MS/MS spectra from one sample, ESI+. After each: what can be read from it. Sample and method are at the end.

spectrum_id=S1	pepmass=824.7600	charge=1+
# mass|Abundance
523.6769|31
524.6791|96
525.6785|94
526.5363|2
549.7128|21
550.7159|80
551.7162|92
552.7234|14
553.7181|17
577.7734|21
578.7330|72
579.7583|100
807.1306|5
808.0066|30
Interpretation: Ion formula probably C51H100NO6+. The selected precursor is its M+2 isotope peak. Eluted at 70.6 min.

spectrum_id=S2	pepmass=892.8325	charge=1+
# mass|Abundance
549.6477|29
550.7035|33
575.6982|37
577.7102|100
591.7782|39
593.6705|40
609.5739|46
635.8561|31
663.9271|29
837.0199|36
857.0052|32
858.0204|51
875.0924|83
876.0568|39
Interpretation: Ion formula probably C56H110NO6+. Eluted at 70.7 min.

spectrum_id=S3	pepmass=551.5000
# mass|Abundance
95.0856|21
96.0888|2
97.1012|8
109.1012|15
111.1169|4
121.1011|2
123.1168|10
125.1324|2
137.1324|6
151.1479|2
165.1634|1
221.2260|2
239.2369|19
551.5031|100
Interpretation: Composition C35H67O4+; not identified further. Likely class: Glycerolipids. Eluted at 70.5 min.
Peaks: 95.0856 C7H11+ | 97.1012 C7H13+ | 109.1012 C8H13+ | 111.1169 C8H15+ | 121.1011 C9H13+ | 123.1168 C9H15+ | 125.1324 C9H17+ | 137.1324 C10H17+ | 151.1479 C11H19+ | 165.1634 C12H21+ | 221.2260 C16H29+ | 239.2369 C16H31O+ | 551.5031 precursor

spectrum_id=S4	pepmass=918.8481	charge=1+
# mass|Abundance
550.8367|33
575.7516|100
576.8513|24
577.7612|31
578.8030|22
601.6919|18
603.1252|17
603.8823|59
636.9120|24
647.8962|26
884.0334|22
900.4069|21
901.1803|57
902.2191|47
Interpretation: Ion formula probably C58H112NO6+. Eluted at 70.7 min.

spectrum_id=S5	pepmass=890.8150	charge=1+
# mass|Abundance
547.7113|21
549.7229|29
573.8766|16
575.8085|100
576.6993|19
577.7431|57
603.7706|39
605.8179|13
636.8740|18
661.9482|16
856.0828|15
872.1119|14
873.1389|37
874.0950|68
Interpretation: Ion formula probably C56H108NO6+. Eluted at 69.9 min.

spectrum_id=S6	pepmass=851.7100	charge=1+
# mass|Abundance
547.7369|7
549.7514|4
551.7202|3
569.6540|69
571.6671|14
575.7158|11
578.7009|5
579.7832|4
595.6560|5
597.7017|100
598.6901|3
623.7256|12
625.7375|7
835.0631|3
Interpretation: Composition C53H96NaO6+; not identified further. This scan alone may not settle the call. Eluted at 70.0 min.

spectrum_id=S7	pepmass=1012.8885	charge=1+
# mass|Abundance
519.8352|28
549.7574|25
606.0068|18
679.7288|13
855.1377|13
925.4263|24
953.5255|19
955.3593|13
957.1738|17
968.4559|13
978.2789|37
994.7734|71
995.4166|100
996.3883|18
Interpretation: Ion formula probably C64H118NO7+. Much of the strong signal is not assigned to this ion. Eluted at 70.8 min.

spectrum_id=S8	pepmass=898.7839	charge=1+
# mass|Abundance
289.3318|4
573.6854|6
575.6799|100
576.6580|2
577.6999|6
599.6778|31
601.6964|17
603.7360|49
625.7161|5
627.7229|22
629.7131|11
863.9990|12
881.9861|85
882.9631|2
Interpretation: Ion formula probably C57H104NO6+. Eluted at 70.6 min.

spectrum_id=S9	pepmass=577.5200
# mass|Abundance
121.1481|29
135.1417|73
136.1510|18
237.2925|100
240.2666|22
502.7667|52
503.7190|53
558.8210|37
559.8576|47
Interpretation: Composition C37H69O4+; not identified further. This scan alone may not settle the call. Eluted at 70.3 min.

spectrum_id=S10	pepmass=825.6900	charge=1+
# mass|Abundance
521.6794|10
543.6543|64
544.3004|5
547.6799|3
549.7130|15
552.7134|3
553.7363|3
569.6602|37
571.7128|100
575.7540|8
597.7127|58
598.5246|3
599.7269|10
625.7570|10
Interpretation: Ion formula probably C51H94NaO6+. This scan alone may not settle the call. Eluted at 69.9 min.

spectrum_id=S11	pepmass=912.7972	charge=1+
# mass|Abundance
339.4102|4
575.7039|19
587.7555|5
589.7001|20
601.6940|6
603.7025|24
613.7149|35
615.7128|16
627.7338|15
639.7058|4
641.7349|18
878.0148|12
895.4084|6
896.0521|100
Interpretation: Ion formula probably C58H106NO6+. Eluted at 70.8 min.

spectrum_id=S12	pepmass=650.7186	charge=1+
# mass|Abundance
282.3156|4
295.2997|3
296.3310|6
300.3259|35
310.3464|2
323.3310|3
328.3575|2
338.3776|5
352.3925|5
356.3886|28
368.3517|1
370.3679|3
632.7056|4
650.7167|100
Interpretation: Candidate ion formulas, none certain: C44H92NO+, score 0.60. The first would be C44H91NO as [M+H]+. If C44H92NO+: main product ions: 632.7056 C44H90N+, 356.3886 C23H50NO+, 352.3925 C24H50N+, 338.3776 C23H48N+, 328.3575 C21H46NO+, 323.3310 C22H43O+, 310.3464 C21H44N+, 300.3259 C19H42NO+, 296.3310 C20H42N+, 295.2997 C20H39O+, 282.3156 C19H40N+. Eluted at 70.5 min.

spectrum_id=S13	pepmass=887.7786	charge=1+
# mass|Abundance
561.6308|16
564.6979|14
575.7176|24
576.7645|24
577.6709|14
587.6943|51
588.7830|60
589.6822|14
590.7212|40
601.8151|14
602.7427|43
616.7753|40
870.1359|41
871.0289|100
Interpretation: Ion formula probably C55H103N2O6+. Another ion of the same compound would help confirm this. Eluted at 70.4 min.

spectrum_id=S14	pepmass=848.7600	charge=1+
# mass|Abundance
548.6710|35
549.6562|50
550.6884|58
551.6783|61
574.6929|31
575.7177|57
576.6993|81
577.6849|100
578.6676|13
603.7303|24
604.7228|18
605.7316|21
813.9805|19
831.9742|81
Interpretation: Composition C53H100NO6+; not identified further. The selected precursor is its M+2 isotope peak. Eluted at 70.2 min.

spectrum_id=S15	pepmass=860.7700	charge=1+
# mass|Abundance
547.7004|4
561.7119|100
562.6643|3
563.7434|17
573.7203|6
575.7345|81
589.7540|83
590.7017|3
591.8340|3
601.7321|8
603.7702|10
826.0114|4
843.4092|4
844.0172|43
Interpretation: Composition C54H102NO6+; not identified further. This scan alone may not settle the call. Eluted at 70.3 min.

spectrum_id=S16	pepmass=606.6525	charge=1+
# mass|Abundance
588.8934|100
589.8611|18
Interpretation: Reads as inorganic or metal-containing ion. Eluted at 70.1 min.

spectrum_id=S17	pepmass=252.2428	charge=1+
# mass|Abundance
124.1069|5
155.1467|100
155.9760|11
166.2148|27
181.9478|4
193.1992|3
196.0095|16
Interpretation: Composition C15H30N3+; not identified further. This scan alone may not settle the call. Much of the strong signal is not assigned to this ion. Eluted at 70.5 min.

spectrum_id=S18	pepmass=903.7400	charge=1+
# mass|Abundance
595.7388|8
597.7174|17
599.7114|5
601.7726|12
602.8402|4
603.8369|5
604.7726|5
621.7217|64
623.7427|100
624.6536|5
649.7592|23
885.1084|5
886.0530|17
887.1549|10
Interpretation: Composition C57H100NaO6+; not identified further. This scan alone may not settle the call. Eluted at 70.4 min.

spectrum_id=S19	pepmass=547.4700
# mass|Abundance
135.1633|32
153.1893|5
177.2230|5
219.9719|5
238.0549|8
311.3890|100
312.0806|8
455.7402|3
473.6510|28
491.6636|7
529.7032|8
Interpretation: Composition C35H63O4+; not identified further. This scan alone may not settle the call. Eluted at 70.0 min.

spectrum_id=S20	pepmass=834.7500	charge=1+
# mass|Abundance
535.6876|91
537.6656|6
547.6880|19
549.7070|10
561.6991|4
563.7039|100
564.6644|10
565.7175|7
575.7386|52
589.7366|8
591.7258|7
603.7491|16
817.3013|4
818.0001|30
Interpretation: Composition C52H100NO6+; not identified further. This scan alone may not settle the call. Eluted at 70.2 min.

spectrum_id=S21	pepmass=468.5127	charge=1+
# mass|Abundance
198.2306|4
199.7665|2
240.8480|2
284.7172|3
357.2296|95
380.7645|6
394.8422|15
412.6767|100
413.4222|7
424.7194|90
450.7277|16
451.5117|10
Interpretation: Reads as inorganic or metal-containing ion. Eluted at 70.3 min.

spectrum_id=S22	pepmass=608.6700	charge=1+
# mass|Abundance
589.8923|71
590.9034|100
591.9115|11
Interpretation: Ion formula probably C41H86NO+. This scan alone may not settle the call. Eluted at 70.2 min.

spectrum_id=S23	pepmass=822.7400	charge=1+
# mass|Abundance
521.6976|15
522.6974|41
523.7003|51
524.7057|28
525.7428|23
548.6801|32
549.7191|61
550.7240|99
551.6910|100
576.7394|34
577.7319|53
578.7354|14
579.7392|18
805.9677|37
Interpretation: Ion formula probably C51H98NO6+. The selected precursor is its M+2 isotope peak. Eluted at 70.1 min.

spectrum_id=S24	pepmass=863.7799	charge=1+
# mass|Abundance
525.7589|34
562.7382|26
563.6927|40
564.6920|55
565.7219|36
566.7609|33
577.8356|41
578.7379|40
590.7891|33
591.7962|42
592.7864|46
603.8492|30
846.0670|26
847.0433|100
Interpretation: Ion formula probably C53H103N2O6+. Another ion of the same compound would help confirm this. Eluted at 70.6 min.

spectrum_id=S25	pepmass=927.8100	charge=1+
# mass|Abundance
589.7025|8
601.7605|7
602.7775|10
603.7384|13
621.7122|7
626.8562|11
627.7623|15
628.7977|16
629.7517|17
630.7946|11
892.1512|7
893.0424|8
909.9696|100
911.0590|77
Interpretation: Composition C58H107N2O6+; not identified further. Another ion of the same compound would help confirm this. Much of the strong signal is not assigned to this ion. Eluted at 70.5 min.

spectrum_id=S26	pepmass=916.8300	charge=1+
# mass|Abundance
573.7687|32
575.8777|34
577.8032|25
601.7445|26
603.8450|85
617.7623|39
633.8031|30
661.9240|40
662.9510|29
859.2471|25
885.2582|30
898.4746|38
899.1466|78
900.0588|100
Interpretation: Ion formula probably C58H110NO6+. Eluted at 70.0 min.

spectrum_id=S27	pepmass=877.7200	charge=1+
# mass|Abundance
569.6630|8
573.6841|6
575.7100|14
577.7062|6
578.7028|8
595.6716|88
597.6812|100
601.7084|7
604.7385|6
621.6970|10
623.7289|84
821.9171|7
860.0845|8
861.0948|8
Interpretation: Composition C55H98NaO6+; not identified further. This scan alone may not settle the call. Eluted at 70.2 min.

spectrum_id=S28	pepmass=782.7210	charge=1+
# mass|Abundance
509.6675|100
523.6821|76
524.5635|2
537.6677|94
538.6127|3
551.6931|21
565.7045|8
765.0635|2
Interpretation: Ion formula probably C48H96NO6+. Eluted at 70.2 min.

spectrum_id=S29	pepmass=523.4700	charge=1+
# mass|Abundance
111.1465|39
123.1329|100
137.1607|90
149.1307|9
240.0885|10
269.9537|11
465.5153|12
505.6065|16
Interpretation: Composition C33H63O4+; not identified further. This scan alone may not settle the call. Eluted at 70.8 min.

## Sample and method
Source: Homo sapiens
Acquired on: LTQ Orbitrap Velos
This injection: method: lipidomics LC-MS/MS positive mode, HSS T3 column, LTQ Orbitrap Velos; time: 48 h; material: primary human airway epithelial cells; treatment: icMERS-CoV infection
Dataset: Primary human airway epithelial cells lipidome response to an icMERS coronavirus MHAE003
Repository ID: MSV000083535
